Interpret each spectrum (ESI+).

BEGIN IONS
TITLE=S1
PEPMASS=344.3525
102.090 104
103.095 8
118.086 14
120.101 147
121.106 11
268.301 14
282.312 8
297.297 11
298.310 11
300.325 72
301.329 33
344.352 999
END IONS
Tentatively hexadecyl-bis(2-hydroxyethyl)-methylazanium, CCCCCCCCCCCCCCCC[N+](C)(CCO)CCO or a related isomer (C21H46NO2, [M]+). Class: Organonitrogen compounds. It comes off at 7.9 min.
Structure candidates for C21H46NO2 [M]+, most likely first: hexadecyl-bis(2-hydroxyethyl)-methylazanium, CCCCCCCCCCCCCCCC[N+](C)(CCO)CCO, p=66%; not listed, p=34%
Peaks: 102.090 C5H12NO+; 118.086 C5H12NO2+; 120.101 C5H14NO2+; 268.301 C18H38N+ (loss of C3H8O2); 282.312 C19H40N+ (loss of C2H6O2); 298.310 C19H40NO+ (loss of C2H6O); 300.325 C19H42NO+ (loss of C2H4O); 344.352 C21H46NO2+ (precursor)

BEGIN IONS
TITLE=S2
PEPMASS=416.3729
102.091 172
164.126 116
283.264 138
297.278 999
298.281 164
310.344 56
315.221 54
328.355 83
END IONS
Best ion formula, uncertain: C24H50NO4+. It comes off at 8.6 min.
Structure candidates for C24H50NO4 [M]+, most likely first: CCCCCCCCCCCCCCCCC(=O)OCC[N+](C)(CCO)CCO (in silico), p=11%; not listed, p=89%
Peaks: 102.091 C5H12NO+; 283.264 C18H35O2+ (loss of C6H15NO2); 297.278 C19H37O2+ (loss of C5H13NO2); 310.344 C21H44N+ (loss of C3H6O4); 328.355 C21H46NO+ (loss of C3H4O3)

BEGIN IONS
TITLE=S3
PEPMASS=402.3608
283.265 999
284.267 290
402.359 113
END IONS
Best ion formula, uncertain: C23H48NO4+. It comes off at 8.1 min.
Structure candidates for C23H48NO4 [M]+, most likely first: 2-hexadecanoyloxyethyl-bis(2-hydroxyethyl)-methylazanium, CCCCCCCCCCCCCCCC(=O)OCC[N+](C)(CCO)CCO, p=47%; not listed, p=53%
Peaks: 283.265 C18H35O2+ (loss of C5H13NO2); 402.359 C23H48NO4+ (precursor)

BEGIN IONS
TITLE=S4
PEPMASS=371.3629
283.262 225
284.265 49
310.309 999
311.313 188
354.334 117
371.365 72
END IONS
Ion C22H47N2O2+, likely [M+H]+ of C22H46N2O2; structure open. It comes off at 8.3 min.
Structure candidates for C22H46N2O2 [M+H]+, most likely first: N-[2-(2-hydroxyethylamino)ethyl]octadecanamide, CCCCCCCCCCCCCCCCCC(=O)NCCNCCO, p=30%; N-(2-aminoethyl)-N-(2-hydroxyethyl)octadecanamide, CCCCCCCCCCCCCCCCCC(=O)N(CCN)CCO, p=3%; not listed, p=67%
Peaks: 283.262 C18H35O2+ (loss of C4H12N2); 310.309 C20H40NO+ (loss of C2H7NO); 354.334 C22H44NO2+ (loss of NH3); 371.365 C22H47N2O2+ (precursor)

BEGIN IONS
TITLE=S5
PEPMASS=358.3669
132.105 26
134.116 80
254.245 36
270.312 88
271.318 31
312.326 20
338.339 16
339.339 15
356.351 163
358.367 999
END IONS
Best ion formula, uncertain: C22H48NO2+. It comes off at 8.1 min.

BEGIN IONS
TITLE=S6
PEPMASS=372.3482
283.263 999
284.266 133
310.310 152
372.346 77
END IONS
Ion C22H46NO3+, likely [M+H]+ of C22H45NO3; structure open. It comes off at 8.3 min.
Structure candidates for C22H46NO3 [M]+, most likely first: 2-hexadecanoyloxyethyl-(2-hydroxyethyl)-dimethylazanium, CCCCCCCCCCCCCCCC(=O)OCC[N+](C)(C)CCO, p=11%; not listed, p=89%
Peaks: 283.263 C18H35O2+ (loss of C4H11NO); 310.310 C20H40NO+ (loss of C2H6O2); 372.346 C22H46NO3+ (precursor)

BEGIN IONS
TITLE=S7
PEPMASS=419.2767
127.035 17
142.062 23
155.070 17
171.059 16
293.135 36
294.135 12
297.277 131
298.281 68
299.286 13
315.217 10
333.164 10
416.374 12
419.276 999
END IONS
Best ion formula, uncertain: C23H40NaO5+. Another ion of the same compound would help confirm this. It comes off at 8.5 min.
Peaks: 127.035 C4H8NaO3+; 155.070 C8H11O3+; 293.135 C14H22NaO5+ (loss of C9H18); 297.277 C19H37O2+ (loss of C4H3NaO3); 333.164 C17H26NaO5+ (loss of C6H14); 419.276 C23H40NaO5+ (precursor)

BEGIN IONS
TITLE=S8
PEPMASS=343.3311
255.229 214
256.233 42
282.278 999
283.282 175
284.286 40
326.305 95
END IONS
Ion C20H43N2O2+, likely [M+H]+ of C20H42N2O2; structure open. It comes off at 7.6 min.
Structure candidates for C20H42N2O2 [M+H]+, most likely first: N-[2-(2-hydroxyethylamino)ethyl]hexadecanamide, CCCCCCCCCCCCCCCC(=O)NCCNCCO, p=30%; CCCCCCCCCCCCCCCC(=O)N(CCN)CCO (in silico), p=9%; not listed, p=61%
Peaks: 255.229 C16H31O2+ (loss of C4H12N2); 282.278 C18H36NO+ (loss of C2H7NO); 326.305 C20H40NO2+ (loss of NH3)

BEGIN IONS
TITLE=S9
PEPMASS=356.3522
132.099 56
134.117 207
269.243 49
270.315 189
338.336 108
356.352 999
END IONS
Tentatively 3-hydroxy-N-octadecylbutanamide, CCCCCCCCCCCCCCCCCCNC(=O)CC(C)O or a related isomer (C22H45NO2, [M+H]+). Class: Fatty Acyls. It comes off at 8.0 min.
Structure candidates for C22H45NO2 [M+H]+, most likely first: 3-hydroxy-N-octadecylbutanamide, CCCCCCCCCCCCCCCCCCNC(=O)CC(C)O, p=55%; not listed, p=45%
Peaks: 134.117 C6H16NO2+; 270.315 C18H40N+ (loss of C4H6O2); 356.352 C22H46NO2+ (precursor)

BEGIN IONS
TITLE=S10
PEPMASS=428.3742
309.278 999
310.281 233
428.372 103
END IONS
Tentatively CCCCCCCCC=CCCCCCCCC(=O)OCC[N+](C)(CCO)CCO or a related isomer (C25H50NO4, [M]+). It comes off at 8.3 min.
Structure candidates for C25H50NO4 [M]+, most likely first: CCCCCCCCC=CCCCCCCCC(=O)OCC[N+](C)(CCO)CCO, p=59%; not listed, p=41%
Peaks: 309.278 C20H37O2+ (loss of C5H13NO2); 428.372 C25H50NO4+ (precursor)

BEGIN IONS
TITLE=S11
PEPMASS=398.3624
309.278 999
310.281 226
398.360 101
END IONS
Tentatively CCCCCCCCC=CCCCCCCCC(=O)OCC[N+](C)(C)CCO or a related isomer (C24H48NO3, [M]+). Class: Fatty Acyls. It comes off at 8.5 min.
Structure candidates for C24H48NO3 [M]+, most likely first: CCCCCCCCC=CCCCCCCCC(=O)OCC[N+](C)(C)CCO, p=58%; not listed, p=42%
Peaks: 309.278 C20H37O2+ (loss of C4H11NO); 398.360 C24H48NO3+ (precursor)

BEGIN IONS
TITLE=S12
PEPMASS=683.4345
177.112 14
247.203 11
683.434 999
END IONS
[M+H]+ of C37H62O11, probably Dereplicator Identification - 26-deoxylaidlomycin, CCC(=O)OC(C(C)C(=O)O)C(C)C1OC2(CCC(C)(C3CCC(C)(C4OC(C5OC(C)(O)C(C)CC5C)CC4C)O3)O2)CC(O)C1C. A better scan would help confirm this. It comes off at 8.4 min.
Structure candidates for C37H62O11 [M+H]+, most likely first: Dereplicator Identification - 26-deoxylaidlomycin, CCC(=O)OC(C(C)C(=O)O)C(C)C1OC2(CCC(C)(C3CCC(C)(C4OC(C5OC(C)(O)C(C)CC5C)CC4C)O3)O2)CC(O)C1C, p=75%; not listed, p=25%
Peaks: 247.203 C17H27O+; 683.434 C37H63O11+ (precursor)

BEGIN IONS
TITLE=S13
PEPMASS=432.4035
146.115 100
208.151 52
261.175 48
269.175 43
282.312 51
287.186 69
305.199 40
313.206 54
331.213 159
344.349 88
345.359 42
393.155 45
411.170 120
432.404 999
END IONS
Composition C25H54NO4+; not identified further. A better scan would help confirm this. It comes off at 7.8 min.

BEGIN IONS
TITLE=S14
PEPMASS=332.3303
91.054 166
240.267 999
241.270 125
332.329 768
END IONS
Tentatively dodecyl-[(4-ethylphenyl)methyl]-dimethylazanium, CCCCCCCCCCCC[N+](C)(C)Cc1ccc(CC)cc1 or a related isomer (C23H42N, [M]+). A better scan would help confirm this. It comes off at 8.4 min.
Structure candidates for C23H42N [M]+, most likely first: dodecyl-[(4-ethylphenyl)methyl]-dimethylazanium, CCCCCCCCCCCC[N+](C)(C)Cc1ccc(CC)cc1, p=54%; not listed, p=46%
Peaks: 91.054 C7H7+; 240.267 C16H34N+ (loss of C7H8); 332.329 C23H42N+ (precursor)

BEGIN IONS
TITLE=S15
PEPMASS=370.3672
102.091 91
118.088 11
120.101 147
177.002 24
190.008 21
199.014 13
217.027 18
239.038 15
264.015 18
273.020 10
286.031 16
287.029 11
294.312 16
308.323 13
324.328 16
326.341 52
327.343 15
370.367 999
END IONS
Tentatively bis(2-hydroxyethyl)-methyl-[(Z)-octadec-9-enyl]azanium, CCCCCCCCC=CCCCCCCCC[N+](C)(CCO)CCO or a related isomer (C23H48NO2, [M]+). It comes off at 8.1 min.
Structure candidates for C23H48NO2 [M]+, most likely first: bis(2-hydroxyethyl)-methyl-[(Z)-octadec-9-enyl]azanium, CCCCCCCCC=CCCCCCCCC[N+](C)(CCO)CCO, p=54%; not listed, p=46%
Peaks: 102.091 C5H12NO+; 118.088 C5H12NO2+; 120.101 C5H14NO2+; 294.312 C20H40N+ (loss of C3H8O2); 324.328 C21H42NO+ (loss of C2H6O); 326.341 C21H44NO+ (loss of C2H4O); 370.367 C23H48NO2+ (precursor)

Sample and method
Study organism: Homo sapiens
Acquired on: maXis
Health: no asthma
Material: child mattress dust
Title: Mattress Dust
Accession: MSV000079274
